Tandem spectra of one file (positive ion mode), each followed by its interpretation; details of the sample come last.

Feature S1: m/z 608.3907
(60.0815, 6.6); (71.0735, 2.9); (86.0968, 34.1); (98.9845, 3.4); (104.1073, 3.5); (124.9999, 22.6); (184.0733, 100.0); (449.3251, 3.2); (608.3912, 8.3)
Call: Tentatively the lipid PC 22:1;O (C30H58NO9P, [M+H]+). (p = 0.80). Retention time: 3.0 min.
Annotated peaks: 60.0815 = C3H10N+; 86.0968 = C5H12N+; 124.9999 = C2H6O4P+; 184.0733 = C5H15NO4P+; 608.3912 = C30H59NO9P+ (precursor)

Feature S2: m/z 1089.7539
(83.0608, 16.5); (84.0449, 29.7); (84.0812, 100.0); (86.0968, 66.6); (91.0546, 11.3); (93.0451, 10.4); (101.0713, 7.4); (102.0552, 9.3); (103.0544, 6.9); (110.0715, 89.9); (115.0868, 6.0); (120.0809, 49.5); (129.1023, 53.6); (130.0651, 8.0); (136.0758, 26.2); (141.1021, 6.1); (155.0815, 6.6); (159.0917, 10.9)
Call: Fragments with one fitting formula: 159.0917 C10H11N2+, 130.0651 C9H8N+, 120.0809 C8H10N+, 115.0868 C5H11N2O+, 110.0715 C5H8N3+, 103.0544 C8H7+, 102.0552 C4H8NO2+, 101.0713 C4H9N2O+, 93.0451 C5H5N2+, 91.0546 C7H7+, 86.0968 C5H12N+, 84.0812 C5H10N+, 84.0449 C4H6NO+, 83.0608 C4H7N2+. Often a marker: 120.0809 (phenylalanine immonium), 110.0715 (histidine immonium), 86.0968 (leucine or isoleucine immonium); isomers are possible. No confident formula. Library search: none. Retention time: 2.5 min.

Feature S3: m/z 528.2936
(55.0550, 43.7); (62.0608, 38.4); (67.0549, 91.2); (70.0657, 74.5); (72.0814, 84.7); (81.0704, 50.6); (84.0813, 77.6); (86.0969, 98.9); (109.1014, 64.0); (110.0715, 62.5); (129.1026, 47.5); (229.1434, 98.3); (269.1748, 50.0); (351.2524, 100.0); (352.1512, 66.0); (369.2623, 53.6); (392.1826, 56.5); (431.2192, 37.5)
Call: Fragments with one fitting formula: 129.1026 C6H13N2O+, 110.0715 C5H8N3+, 109.1014 C8H13+, 86.0969 C5H12N+, 84.0813 C5H10N+, 81.0704 C6H9+, 72.0814 C4H10N+, 70.0657 C4H8N+, 67.0549 C5H7+, 62.0608 C2H8NO+, 55.0550 C4H7+. Often a marker: 110.0715 (histidine immonium), 84.0813 (lysine or pipecolate immonium), 70.0657 (proline immonium); isomers are possible. No confident formula. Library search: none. Retention time: 2.4 min.

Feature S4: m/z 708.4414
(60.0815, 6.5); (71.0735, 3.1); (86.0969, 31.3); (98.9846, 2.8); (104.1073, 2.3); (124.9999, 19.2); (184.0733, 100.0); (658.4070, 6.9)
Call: Tentative composition C35H67NO11P+. Retention time: 3.0 min.
Annotated peaks: 60.0815 = C3H10N+; 86.0969 = C5H12N+; 124.9999 = C2H6O4P+; 184.0733 = C5H15NO4P+; 658.4070 = C34H61NO9P+ (CH6O2 lost)

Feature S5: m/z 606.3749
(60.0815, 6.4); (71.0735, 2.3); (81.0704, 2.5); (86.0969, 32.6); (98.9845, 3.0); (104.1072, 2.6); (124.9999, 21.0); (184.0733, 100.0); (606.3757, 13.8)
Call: Tentatively the lipid PC 22:2;O (C30H56NO9P, [M+H]+). (p = 0.56). Retention time: 3.0 min.
Annotated peaks: 60.0815 = C3H10N+; 86.0969 = C5H12N+; 124.9999 = C2H6O4P+; 184.0733 = C5H15NO4P+; 606.3757 = C30H57NO9P+ (precursor)

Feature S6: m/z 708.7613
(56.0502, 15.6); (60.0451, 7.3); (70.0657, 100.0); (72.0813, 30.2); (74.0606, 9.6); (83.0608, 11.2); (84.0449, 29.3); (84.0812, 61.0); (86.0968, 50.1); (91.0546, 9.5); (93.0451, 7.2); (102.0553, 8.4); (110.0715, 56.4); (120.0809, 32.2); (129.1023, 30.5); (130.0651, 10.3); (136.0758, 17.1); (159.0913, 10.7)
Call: Fragments with one fitting formula: 159.0913 C10H11N2+, 130.0651 C9H8N+, 120.0809 C8H10N+, 110.0715 C5H8N3+, 102.0553 C4H8NO2+, 93.0451 C5H5N2+, 91.0546 C7H7+, 86.0968 C5H12N+, 84.0812 C5H10N+, 84.0449 C4H6NO+, 83.0608 C4H7N2+, 74.0606 C3H8NO+, 72.0813 C4H10N+, 70.0657 C4H8N+, 60.0451 C2H6NO+, 56.0502 C3H6N+. Often a marker: 120.0809 (phenylalanine immonium), 110.0715 (histidine immonium), 86.0968 (leucine or isoleucine immonium); isomers are possible. No confident formula. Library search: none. Retention time: 2.4 min.

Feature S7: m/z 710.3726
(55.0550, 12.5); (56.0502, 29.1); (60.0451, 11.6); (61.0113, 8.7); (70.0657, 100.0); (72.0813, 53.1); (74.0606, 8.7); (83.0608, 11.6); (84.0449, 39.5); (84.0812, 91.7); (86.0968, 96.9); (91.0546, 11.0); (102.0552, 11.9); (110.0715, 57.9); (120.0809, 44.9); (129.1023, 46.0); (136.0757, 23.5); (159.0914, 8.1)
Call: Fragments with one fitting formula: 159.0914 C10H11N2+, 120.0809 C8H10N+, 110.0715 C5H8N3+, 102.0552 C4H8NO2+, 91.0546 C7H7+, 86.0968 C5H12N+, 84.0812 C5H10N+, 84.0449 C4H6NO+, 83.0608 C4H7N2+, 74.0606 C3H8NO+, 72.0813 C4H10N+, 70.0657 C4H8N+, 60.0451 C2H6NO+, 56.0502 C3H6N+, 55.0550 C4H7+. Often a marker: 120.0809 (phenylalanine immonium), 110.0715 (histidine immonium), 84.0812 (lysine or pipecolate immonium); isomers are possible. No confident formula. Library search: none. Retention time: 2.5 min.

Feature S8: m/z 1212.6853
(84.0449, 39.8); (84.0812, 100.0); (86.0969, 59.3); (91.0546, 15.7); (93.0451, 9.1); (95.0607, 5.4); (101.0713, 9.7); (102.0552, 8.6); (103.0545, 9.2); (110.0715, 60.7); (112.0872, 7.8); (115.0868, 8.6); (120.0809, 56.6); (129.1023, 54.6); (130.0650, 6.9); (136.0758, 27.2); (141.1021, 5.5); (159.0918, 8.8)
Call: Fragments with one fitting formula: 159.0918 C10H11N2+, 130.0650 C9H8N+, 120.0809 C8H10N+, 115.0868 C5H11N2O+, 112.0872 C5H10N3+, 110.0715 C5H8N3+, 103.0545 C8H7+, 102.0552 C4H8NO2+, 101.0713 C4H9N2O+, 95.0607 C5H7N2+, 93.0451 C5H5N2+, 91.0546 C7H7+, 86.0969 C5H12N+, 84.0812 C5H10N+, 84.0449 C4H6NO+. Often a marker: 120.0809 (phenylalanine immonium), 110.0715 (histidine immonium), 91.0546 (benzyl or tropylium); isomers are possible. No confident formula. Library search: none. Retention time: 2.5 min.

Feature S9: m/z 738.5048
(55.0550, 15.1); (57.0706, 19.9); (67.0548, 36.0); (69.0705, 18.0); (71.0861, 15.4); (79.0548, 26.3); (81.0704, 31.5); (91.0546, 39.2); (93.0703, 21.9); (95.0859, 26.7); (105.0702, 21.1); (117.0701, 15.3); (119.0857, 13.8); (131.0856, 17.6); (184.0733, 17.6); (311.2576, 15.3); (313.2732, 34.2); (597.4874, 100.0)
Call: The ion is C41H73NO8P+. (p = 0.99). Retention time: 3.6 min.
Annotated peaks: 55.0550 = C4H7+; 57.0706 = C4H9+; 67.0548 = C5H7+; 69.0705 = C5H9+; 71.0861 = C5H11+; 79.0548 = C6H7+; 81.0704 = C6H9+; 91.0546 = C7H7+; 93.0703 = C7H9+; 95.0859 = C7H11+; 105.0702 = C8H9+; 117.0701 = C9H9+; 119.0857 = C9H11+; 131.0856 = C10H11+; 184.0733 = C5H15NO4P+; 311.2576 = C19H35O3+; 313.2732 = C19H37O3+

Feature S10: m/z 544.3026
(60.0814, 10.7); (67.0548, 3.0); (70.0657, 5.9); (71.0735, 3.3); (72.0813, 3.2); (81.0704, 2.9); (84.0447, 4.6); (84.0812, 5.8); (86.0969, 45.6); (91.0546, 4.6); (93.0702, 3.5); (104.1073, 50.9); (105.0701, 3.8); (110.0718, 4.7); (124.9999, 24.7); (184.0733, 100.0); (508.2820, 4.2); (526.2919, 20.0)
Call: Fragments with one fitting formula: 104.1073 C5H14NO+, 86.0969 C5H12N+, 84.0812 C5H10N+, 70.0657 C4H8N+, 60.0814 C3H10N+. Often a marker: 104.1073 (choline); isomers are possible. No confident formula. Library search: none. Retention time: 2.6 min.

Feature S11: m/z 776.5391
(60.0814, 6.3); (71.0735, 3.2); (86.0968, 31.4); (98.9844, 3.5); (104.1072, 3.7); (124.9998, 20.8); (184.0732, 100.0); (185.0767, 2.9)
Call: Tentatively the lipid PS 35:1 (C41H78NO10P, [M+H]+). (p = 0.52). Retention time: 3.2 min.
Annotated peaks: 60.0814 = C3H10N+; 86.0968 = C5H12N+; 124.9998 = C2H6O4P+; 184.0732 = C5H15NO4P+

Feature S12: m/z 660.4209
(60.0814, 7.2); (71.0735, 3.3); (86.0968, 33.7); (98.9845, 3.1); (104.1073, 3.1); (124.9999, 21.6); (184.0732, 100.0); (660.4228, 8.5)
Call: Tentatively the lipid PC 26:2;O2 (C34H64NO10P, [M+H-H2O]+). (p = 0.51). Retention time: 3.1 min.
Annotated peaks: 60.0814 = C3H10N+; 86.0968 = C5H12N+; 124.9999 = C2H6O4P+; 184.0732 = C5H15NO4P+; 660.4228 = C34H63NO9P+ (precursor)

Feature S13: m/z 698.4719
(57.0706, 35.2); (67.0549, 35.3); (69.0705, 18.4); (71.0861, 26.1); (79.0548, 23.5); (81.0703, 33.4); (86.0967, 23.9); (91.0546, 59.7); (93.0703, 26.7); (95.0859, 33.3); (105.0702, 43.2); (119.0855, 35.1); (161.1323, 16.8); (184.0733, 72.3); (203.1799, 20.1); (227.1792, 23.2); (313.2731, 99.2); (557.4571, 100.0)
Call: Tentative composition C38H69NO8P+. (p = 0.68). Retention time: 3.4 min.
Annotated peaks: 57.0706 = C4H9+; 67.0549 = C5H7+; 69.0705 = C5H9+; 71.0861 = C5H11+; 79.0548 = C6H7+; 81.0703 = C6H9+; 86.0967 = C5H12N+; 91.0546 = C7H7+; 93.0703 = C7H9+; 95.0859 = C7H11+; 105.0702 = C8H9+; 119.0855 = C9H11+; 161.1323 = C12H17+; 184.0733 = C5H15NO4P+; 203.1799 = C15H23+; 227.1792 = C17H23+; 313.2731 = C19H37O3+; 557.4571 = C36H61O4+

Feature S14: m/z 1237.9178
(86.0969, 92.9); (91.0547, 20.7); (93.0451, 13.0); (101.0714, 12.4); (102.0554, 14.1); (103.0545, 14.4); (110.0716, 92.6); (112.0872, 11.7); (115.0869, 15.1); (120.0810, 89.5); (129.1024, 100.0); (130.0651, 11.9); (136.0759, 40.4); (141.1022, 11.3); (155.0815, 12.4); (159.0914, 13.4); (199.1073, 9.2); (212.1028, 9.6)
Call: Fragments with one fitting formula: 159.0914 C10H11N2+, 130.0651 C9H8N+, 120.0810 C8H10N+, 115.0869 C5H11N2O+, 112.0872 C5H10N3+, 110.0716 C5H8N3+, 103.0545 C8H7+, 102.0554 C4H8NO2+, 101.0714 C4H9N2O+, 93.0451 C5H5N2+, 91.0547 C7H7+, 86.0969 C5H12N+. Often a marker: 120.0810 (phenylalanine immonium), 110.0716 (histidine immonium), 91.0547 (benzyl or tropylium); isomers are possible. No confident formula. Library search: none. Retention time: 2.4 min.

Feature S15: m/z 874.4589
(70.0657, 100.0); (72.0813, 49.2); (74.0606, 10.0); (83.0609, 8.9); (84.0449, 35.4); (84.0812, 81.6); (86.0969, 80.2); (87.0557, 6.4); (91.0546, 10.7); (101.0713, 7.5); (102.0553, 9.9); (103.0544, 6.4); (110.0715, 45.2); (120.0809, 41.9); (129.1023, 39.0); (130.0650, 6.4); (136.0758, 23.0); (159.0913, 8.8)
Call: Fragments with one fitting formula: 159.0913 C10H11N2+, 130.0650 C9H8N+, 120.0809 C8H10N+, 110.0715 C5H8N3+, 103.0544 C8H7+, 102.0553 C4H8NO2+, 101.0713 C4H9N2O+, 91.0546 C7H7+, 87.0557 C3H7N2O+, 86.0969 C5H12N+, 84.0812 C5H10N+, 84.0449 C4H6NO+, 83.0609 C4H7N2+, 74.0606 C3H8NO+, 72.0813 C4H10N+, 70.0657 C4H8N+. Often a marker: 120.0809 (phenylalanine immonium), 110.0715 (histidine immonium), 86.0969 (leucine or isoleucine immonium); isomers are possible. No confident formula. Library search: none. Retention time: 2.5 min.

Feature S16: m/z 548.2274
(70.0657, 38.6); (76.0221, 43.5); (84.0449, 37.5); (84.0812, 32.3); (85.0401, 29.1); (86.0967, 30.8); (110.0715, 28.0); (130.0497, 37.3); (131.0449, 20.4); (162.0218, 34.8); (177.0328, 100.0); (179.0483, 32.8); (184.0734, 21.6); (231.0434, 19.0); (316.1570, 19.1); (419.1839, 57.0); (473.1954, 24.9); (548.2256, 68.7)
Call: Fragments with one fitting formula: 130.0497 C5H8NO3+, 110.0715 C5H8N3+, 86.0967 C5H12N+, 85.0401 C3H5N2O+, 84.0812 C5H10N+, 84.0449 C4H6NO+, 70.0657 C4H8N+. Often a marker: 110.0715 (histidine immonium), 84.0812 (lysine or pipecolate immonium), 84.0449 (glutamate or glutamine fragment); isomers are possible. No confident formula. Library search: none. Retention time: 2.4 min.

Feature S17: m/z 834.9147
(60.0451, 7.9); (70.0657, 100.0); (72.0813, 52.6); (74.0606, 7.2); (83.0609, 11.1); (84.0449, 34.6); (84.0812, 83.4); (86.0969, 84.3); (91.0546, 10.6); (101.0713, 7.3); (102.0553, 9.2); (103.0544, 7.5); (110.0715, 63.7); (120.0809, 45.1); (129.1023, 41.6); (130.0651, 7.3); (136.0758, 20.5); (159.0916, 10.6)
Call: Fragments with one fitting formula: 159.0916 C10H11N2+, 130.0651 C9H8N+, 120.0809 C8H10N+, 110.0715 C5H8N3+, 103.0544 C8H7+, 102.0553 C4H8NO2+, 101.0713 C4H9N2O+, 91.0546 C7H7+, 86.0969 C5H12N+, 84.0812 C5H10N+, 84.0449 C4H6NO+, 83.0609 C4H7N2+, 74.0606 C3H8NO+, 72.0813 C4H10N+, 70.0657 C4H8N+, 60.0451 C2H6NO+. Often a marker: 120.0809 (phenylalanine immonium), 110.0715 (histidine immonium), 84.0812 (lysine or pipecolate immonium); isomers are possible. No confident formula. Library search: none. Retention time: 2.6 min.

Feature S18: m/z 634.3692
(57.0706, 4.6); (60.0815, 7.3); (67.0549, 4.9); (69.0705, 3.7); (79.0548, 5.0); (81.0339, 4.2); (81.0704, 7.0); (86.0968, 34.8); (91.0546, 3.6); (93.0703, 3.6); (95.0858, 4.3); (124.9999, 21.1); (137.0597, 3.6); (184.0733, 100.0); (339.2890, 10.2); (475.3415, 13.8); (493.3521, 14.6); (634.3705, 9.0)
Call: Tentative composition C31H57NO10P+. This ion alone may not settle the call. (p = 0.84). Retention time: 3.0 min.
Annotated peaks: 57.0706 = C4H9+; 60.0815 = C3H10N+; 67.0549 = C5H7+; 79.0548 = C6H7+; 81.0339 = C5H5O+; 81.0704 = C6H9+; 86.0968 = C5H12N+; 95.0858 = C7H11+; 124.9999 = C2H6O4P+; 184.0733 = C5H15NO4P+; 339.2890 = C21H39O3+; 475.3415 = C29H47O5+; 493.3521 = C29H49O6+; 634.3705 = C31H57NO10P+ (precursor)

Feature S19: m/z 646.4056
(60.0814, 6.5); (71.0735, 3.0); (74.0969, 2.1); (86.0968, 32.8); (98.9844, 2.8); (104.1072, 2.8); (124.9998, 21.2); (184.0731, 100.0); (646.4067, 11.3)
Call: Tentative composition C33H61NO9P+. Retention time: 3.0 min.
Annotated peaks: 60.0814 = C3H10N+; 86.0968 = C5H12N+; 124.9998 = C2H6O4P+; 184.0731 = C5H15NO4P+; 646.4067 = C33H61NO9P+ (precursor)

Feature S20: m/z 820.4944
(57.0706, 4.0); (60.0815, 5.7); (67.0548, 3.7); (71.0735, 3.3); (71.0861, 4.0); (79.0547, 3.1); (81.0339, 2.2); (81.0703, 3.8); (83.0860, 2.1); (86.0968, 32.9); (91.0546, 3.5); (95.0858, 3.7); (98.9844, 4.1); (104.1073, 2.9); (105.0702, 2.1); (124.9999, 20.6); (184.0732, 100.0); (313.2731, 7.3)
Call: Fragments with one fitting formula: 86.0968 C5H12N+, 60.0815 C3H10N+. No confident formula. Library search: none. Retention time: 3.1 min.

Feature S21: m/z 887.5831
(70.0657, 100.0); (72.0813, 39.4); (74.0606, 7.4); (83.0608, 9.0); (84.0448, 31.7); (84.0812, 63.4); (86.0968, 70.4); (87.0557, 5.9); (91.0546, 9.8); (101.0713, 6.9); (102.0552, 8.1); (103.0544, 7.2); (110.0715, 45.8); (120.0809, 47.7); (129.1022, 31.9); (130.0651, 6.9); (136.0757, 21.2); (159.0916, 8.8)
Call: Fragments with one fitting formula: 159.0916 C10H11N2+, 130.0651 C9H8N+, 120.0809 C8H10N+, 110.0715 C5H8N3+, 103.0544 C8H7+, 102.0552 C4H8NO2+, 101.0713 C4H9N2O+, 91.0546 C7H7+, 87.0557 C3H7N2O+, 86.0968 C5H12N+, 84.0812 C5H10N+, 84.0448 C4H6NO+, 83.0608 C4H7N2+, 74.0606 C3H8NO+, 72.0813 C4H10N+, 70.0657 C4H8N+. Often a marker: 120.0809 (phenylalanine immonium), 110.0715 (histidine immonium), 86.0968 (leucine or isoleucine immonium); isomers are possible. No confident formula. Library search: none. Retention time: 2.5 min.

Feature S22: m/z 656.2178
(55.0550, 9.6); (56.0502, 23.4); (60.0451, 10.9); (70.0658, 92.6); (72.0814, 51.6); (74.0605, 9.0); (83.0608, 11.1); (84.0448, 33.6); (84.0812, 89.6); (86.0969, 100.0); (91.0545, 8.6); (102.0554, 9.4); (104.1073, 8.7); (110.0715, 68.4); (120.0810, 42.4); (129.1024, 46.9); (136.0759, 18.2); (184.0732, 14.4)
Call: Fragments with one fitting formula: 120.0810 C8H10N+, 110.0715 C5H8N3+, 104.1073 C5H14NO+, 102.0554 C4H8NO2+, 91.0545 C7H7+, 86.0969 C5H12N+, 84.0812 C5H10N+, 84.0448 C4H6NO+, 83.0608 C4H7N2+, 74.0605 C3H8NO+, 72.0814 C4H10N+, 70.0658 C4H8N+, 60.0451 C2H6NO+, 56.0502 C3H6N+, 55.0550 C4H7+. Often a marker: 120.0810 (phenylalanine immonium), 110.0715 (histidine immonium), 84.0812 (lysine or pipecolate immonium); isomers are possible. No confident formula. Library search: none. Retention time: 2.5 min.

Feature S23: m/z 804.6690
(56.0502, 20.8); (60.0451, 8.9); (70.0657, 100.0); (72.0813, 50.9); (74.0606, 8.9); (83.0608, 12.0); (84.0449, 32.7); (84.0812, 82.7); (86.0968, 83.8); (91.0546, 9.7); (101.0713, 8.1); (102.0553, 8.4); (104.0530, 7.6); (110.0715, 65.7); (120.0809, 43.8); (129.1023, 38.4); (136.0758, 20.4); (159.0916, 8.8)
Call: Fragments with one fitting formula: 159.0916 C10H11N2+, 120.0809 C8H10N+, 110.0715 C5H8N3+, 102.0553 C4H8NO2+, 101.0713 C4H9N2O+, 91.0546 C7H7+, 86.0968 C5H12N+, 84.0812 C5H10N+, 84.0449 C4H6NO+, 83.0608 C4H7N2+, 74.0606 C3H8NO+, 72.0813 C4H10N+, 70.0657 C4H8N+, 60.0451 C2H6NO+, 56.0502 C3H6N+. Often a marker: 120.0809 (phenylalanine immonium), 110.0715 (histidine immonium), 86.0968 (leucine or isoleucine immonium); isomers are possible. No confident formula. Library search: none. Retention time: 2.5 min.

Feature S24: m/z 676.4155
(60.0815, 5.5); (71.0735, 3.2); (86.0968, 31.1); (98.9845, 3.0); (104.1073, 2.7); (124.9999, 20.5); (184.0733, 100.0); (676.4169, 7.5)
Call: Tentatively the lipid PC 26:3;O2 (C34H62NO10P, [M+H]+). (p = 0.67). Retention time: 3.0 min.
Annotated peaks: 60.0815 = C3H10N+; 86.0968 = C5H12N+; 124.9999 = C2H6O4P+; 184.0733 = C5H15NO4P+; 676.4169 = C34H63NO10P+ (precursor)

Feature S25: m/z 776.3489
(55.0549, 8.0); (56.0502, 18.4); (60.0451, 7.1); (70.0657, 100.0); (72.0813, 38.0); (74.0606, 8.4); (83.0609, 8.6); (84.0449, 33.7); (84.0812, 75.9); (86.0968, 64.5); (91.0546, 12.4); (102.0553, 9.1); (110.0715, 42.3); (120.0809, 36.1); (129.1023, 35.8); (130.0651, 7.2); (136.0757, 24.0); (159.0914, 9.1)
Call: Fragments with one fitting formula: 159.0914 C10H11N2+, 130.0651 C9H8N+, 120.0809 C8H10N+, 110.0715 C5H8N3+, 102.0553 C4H8NO2+, 91.0546 C7H7+, 86.0968 C5H12N+, 84.0812 C5H10N+, 84.0449 C4H6NO+, 83.0609 C4H7N2+, 74.0606 C3H8NO+, 72.0813 C4H10N+, 70.0657 C4H8N+, 60.0451 C2H6NO+, 56.0502 C3H6N+, 55.0549 C4H7+. Often a marker: 120.0809 (phenylalanine immonium), 110.0715 (histidine immonium), 86.0968 (leucine or isoleucine immonium); isomers are possible. No confident formula. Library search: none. Retention time: 2.4 min.

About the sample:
Source: Golden Syrian hamster
Acquired on: Q Exactive Plus
This injection: method: C8 column, positive mode, Q Exactive Plus; health: infected with Leishmania donovani; material: liver; treatment: no antibiotics
Title: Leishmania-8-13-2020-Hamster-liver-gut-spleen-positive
